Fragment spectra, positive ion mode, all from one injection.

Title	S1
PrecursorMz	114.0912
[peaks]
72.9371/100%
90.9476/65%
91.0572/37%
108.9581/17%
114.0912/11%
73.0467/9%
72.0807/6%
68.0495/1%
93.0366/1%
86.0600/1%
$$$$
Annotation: The ion is C6H12NO+. Another ion of the same compound would help confirm this. Some main peaks are unassigned, so the spectrum may be mixed. Elutes at 46 s.

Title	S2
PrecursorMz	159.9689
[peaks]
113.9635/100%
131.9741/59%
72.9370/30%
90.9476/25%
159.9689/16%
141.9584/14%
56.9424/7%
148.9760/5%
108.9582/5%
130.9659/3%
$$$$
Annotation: Reads as inorganic or metal-containing ion. Elutes at 38 s.

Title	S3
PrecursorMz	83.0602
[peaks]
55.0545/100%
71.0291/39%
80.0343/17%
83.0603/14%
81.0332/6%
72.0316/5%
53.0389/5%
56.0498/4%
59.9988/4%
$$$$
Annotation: Likely formula C4H6N2 ([M+H]+, ion C4H7N2+). Elutes at 40 s.

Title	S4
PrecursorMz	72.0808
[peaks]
72.0808/100% [C4H10N+ precursor]
55.0545/60% [C4H7+ loss of NH3]
57.0576/22%
56.0497/2%
53.0389/2%
69.5254/1%
60.5200/1%
66.9657/1%
$$$$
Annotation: Likely formula C4H9N ([M+H]+, ion C4H10N+). Elutes at 48 s.
Candidates, with the chance of each: 0.25 Pyrrolidine, C1CCNC1 as [M+H]+; 0.05 1-amino-2-methylpropan-2-ol, CC(C)(O)CN as [M+H-H2O]+; 0.70 other

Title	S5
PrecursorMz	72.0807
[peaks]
72.0807/100% [C4H10N+ precursor]
55.0545/58% [C4H7+ loss of NH3]
57.0575/20%
60.5200/2%
56.0496/1%
53.0388/1%
70.0652/1%
53.9757/1%
$$$$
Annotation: Likely formula C4H9N ([M+H]+, ion C4H10N+). Elutes at 34 s.
Candidates, with the chance of each: 0.25 Pyrrolidine, C1CCNC1 as [M+H]+; 0.05 1-amino-2-methylpropan-2-ol, CC(C)(O)CN as [M+H-H2O]+; 0.70 other

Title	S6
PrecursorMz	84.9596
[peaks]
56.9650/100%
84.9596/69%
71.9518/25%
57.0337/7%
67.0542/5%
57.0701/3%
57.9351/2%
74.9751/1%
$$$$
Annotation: Mass differences fit CO to 56.9650. Elutes at 50 s.

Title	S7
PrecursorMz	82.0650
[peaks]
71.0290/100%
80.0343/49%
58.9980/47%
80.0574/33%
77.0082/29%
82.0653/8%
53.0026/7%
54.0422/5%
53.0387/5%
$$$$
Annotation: The ion is C5H8N+. Another ion of the same compound would help confirm this. Some main peaks are unassigned, so the spectrum may be mixed. Elutes at 41 s.

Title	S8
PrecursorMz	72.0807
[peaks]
72.0807/100% [C4H10N+ precursor]
55.0545/62% [C4H7+ loss of NH3]
57.0575/20%
56.0497/2%
60.5200/2%
69.5253/2%
53.0388/2%
68.8884/1%
69.0272/1%
70.0786/1%
$$$$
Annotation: The ion is C4H10N+. Elutes at 55 s.

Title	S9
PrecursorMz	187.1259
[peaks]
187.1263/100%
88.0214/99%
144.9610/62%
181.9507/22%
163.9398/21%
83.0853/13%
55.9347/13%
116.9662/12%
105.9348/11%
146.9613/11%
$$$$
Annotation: Ion formula probably C9H19N2S+. This spectrum alone may not be enough to confirm it. Elutes at 43 s.

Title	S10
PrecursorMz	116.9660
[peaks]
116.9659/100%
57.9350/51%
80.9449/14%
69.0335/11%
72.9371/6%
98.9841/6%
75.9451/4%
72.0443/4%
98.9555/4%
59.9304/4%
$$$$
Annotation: Reads as inorganic or metal-containing ion. Elutes at 50 s.

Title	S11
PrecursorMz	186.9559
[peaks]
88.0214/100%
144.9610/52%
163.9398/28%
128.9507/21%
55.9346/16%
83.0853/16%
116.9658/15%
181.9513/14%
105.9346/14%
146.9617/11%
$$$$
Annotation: Reads as inorganic or metal-containing ion. Elutes at 37 s.

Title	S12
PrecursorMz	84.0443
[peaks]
84.0442/100% [C4H6NO+ precursor]
56.0498/24% [C3H6N+ loss of CO]
53.5718/6%
56.7805/6%
55.4275/5%
53.4825/5%
$$$$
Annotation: Likely formula C4H5NO ([M+H]+, ion C4H6NO+). A better scan would help confirm this. Elutes at 53 s.
Candidates for C4H5NO [M+H]+, with the chance of each: 0.07 3-methylideneazetidin-2-one, C=C1CNC1=O; 0.04 allyl isocyanate, C=CCN=C=O; 0.03 3-ethenylaziridin-2-one, C=CC1NC1=O; 0.86 other

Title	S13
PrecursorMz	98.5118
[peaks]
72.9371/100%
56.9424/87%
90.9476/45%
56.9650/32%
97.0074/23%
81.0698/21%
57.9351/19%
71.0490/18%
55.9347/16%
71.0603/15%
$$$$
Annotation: No annotation. Elutes at 32 s.

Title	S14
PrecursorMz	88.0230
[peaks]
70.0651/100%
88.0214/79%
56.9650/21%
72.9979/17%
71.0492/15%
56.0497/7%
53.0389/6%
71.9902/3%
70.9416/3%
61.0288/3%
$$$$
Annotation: By mass alone: 56.0497 C3H6N+. Elutes at 39 s.

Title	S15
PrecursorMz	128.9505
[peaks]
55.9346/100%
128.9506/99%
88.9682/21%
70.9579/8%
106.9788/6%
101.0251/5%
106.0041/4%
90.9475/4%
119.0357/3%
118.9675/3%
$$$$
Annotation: Reads as inorganic or metal-containing ion. Elutes at 41 s.

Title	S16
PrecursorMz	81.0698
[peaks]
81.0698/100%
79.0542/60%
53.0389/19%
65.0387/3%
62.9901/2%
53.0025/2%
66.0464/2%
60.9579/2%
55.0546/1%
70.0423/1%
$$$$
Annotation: The ion is C6H9+. Elutes at 34 s.

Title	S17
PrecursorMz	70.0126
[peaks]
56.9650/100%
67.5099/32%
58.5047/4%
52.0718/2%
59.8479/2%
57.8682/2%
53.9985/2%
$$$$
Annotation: Reads as inorganic or metal-containing ion. A better scan would help confirm this. Elutes at 32 s.

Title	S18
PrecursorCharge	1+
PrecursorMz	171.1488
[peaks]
171.1490/100% [C9H19N2O+ precursor]
89.0708/46% [C3H9N2O+ loss of C6H10]
72.0443/22% [C3H6NO+ loss of C6H13N]
83.0855/5% [C6H11+ loss of C3H8N2O]
55.0546/2% [C4H7+]
141.9708/1%
116.9655/1%
85.0712/1%
138.8998/1%
156.9568/1%
$$$$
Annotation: Likely formula C9H18N2O ([M+H]+, ion C9H19N2O+). Elutes at 44 s.
Candidates for C9H18N2O [M+H]+, with the chance of each: 0.28 3-Cyclohexyl-1,1-dimethylurea, CN(C)C(=O)NC1CCCCC1; 0.72 other

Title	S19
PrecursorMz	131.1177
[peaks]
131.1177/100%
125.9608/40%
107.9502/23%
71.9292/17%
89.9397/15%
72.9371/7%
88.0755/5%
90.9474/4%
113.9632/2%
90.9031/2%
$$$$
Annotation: The ion is C6H15N2O+. Elutes at 35 s.

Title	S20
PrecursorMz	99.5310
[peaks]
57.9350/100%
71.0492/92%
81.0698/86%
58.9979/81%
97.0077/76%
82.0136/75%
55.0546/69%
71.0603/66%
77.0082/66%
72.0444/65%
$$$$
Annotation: Unknown. Elutes at 42 s.

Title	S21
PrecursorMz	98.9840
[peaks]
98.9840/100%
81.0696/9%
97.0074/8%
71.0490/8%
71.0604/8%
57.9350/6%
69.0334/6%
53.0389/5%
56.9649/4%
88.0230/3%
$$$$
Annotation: Unknown. Elutes at 32 s.

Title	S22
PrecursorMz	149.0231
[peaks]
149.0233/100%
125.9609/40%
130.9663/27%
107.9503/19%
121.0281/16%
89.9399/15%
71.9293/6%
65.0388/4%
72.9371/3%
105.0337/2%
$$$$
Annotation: Reads as inorganic or metal-containing ion. Elutes at 49 s.

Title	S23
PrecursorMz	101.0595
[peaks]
83.0854/100%
55.0545/66% [C4H7+ loss of CH2O2]
73.0647/55% [C4H9O+ loss of CO]
59.0493/23% [C3H7O+ loss of C2H2O]
101.0597/15% [C5H9O2+ precursor]
69.0334/8% [C4H5O+ loss of CH4O]
59.9304/5%
57.0700/5% [C4H9+ loss of CO2]
72.9370/3%
83.0490/2%
$$$$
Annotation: Likely formula C5H8O2 ([M+H]+, ion C5H9O2+). Elutes at 35 s.
Candidates for C5H8O2 [M+H]+, with the chance of each: 0.20 Methyl methacrylate, C=C(C)C(=O)OC; 0.05 Tiglic acid, CC=C(C)C(=O)O; 0.75 other

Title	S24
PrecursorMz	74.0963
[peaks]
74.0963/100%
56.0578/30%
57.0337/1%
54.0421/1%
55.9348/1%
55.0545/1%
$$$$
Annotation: The ion is C4H12N+. Elutes at 32 s.

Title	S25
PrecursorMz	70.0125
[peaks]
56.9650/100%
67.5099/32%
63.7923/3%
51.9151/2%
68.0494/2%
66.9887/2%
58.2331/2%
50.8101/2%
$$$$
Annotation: Reads as inorganic or metal-containing ion. A better scan would help confirm this. Elutes at 39 s.

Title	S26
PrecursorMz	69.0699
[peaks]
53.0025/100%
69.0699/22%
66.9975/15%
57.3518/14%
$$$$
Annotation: Ion formula probably C5H9+. A better scan would help confirm this. Elutes at 32 s.

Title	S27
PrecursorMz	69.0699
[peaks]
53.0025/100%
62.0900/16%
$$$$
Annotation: Ion formula probably C5H9+. A better scan would help confirm this. Elutes at 53 s.

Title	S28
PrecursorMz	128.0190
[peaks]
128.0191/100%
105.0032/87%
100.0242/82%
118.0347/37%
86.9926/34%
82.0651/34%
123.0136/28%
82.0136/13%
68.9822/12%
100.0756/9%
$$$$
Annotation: Probably not a sample metabolite as such: magnesium adduct ion, MgC3H6NO3+. Elutes at 44 s.

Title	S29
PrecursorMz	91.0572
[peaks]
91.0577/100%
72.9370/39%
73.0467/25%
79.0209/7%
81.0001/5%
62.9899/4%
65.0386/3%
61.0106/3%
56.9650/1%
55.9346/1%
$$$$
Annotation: Mass differences fit H2O to 73.0467. Elutes at 35 s.

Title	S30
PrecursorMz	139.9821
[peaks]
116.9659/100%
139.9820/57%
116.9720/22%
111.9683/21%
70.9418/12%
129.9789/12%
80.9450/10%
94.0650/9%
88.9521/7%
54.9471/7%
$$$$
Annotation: Reads as inorganic or metal-containing ion. Elutes at 51 s.

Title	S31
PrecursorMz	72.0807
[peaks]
72.0807/100% [C4H10N+ precursor]
55.0545/64% [C4H7+ loss of NH3]
57.0575/23%
60.5201/3%
56.0498/3% [C3H6N+ loss of CH4]
53.0388/2%
69.5254/1%
60.9579/1%
$$$$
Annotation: Likely formula C4H9N ([M+H]+, ion C4H10N+). Elutes at 41 s.
Candidates, with the chance of each: 0.25 Pyrrolidine, C1CCNC1 as [M+H]+; 0.05 1-amino-2-methylpropan-2-ol, CC(C)(O)CN as [M+H-H2O]+; 0.70 other

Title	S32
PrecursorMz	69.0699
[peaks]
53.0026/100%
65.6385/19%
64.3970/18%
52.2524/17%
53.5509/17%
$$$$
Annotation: Ion formula probably C5H9+. A better scan would help confirm this. Elutes at 45 s.

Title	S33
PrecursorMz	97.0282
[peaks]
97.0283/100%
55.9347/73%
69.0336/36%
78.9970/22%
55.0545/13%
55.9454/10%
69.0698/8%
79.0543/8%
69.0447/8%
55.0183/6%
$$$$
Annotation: Ion formula probably C5H5O2+. Elutes at 37 s.

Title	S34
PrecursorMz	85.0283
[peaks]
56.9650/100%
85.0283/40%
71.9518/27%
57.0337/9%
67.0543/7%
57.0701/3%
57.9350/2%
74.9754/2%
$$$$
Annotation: Likely formula C4H4O2 ([M+H]+, ion C4H5O2+). Some main peaks are unassigned, so the spectrum may be mixed. Elutes at 47 s.

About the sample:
Sample origin: Homo sapiens
This injection: material: serum (reference material SRM 971); method: LC-MS/MS positive, data-dependent MS2 setting IE0
Title: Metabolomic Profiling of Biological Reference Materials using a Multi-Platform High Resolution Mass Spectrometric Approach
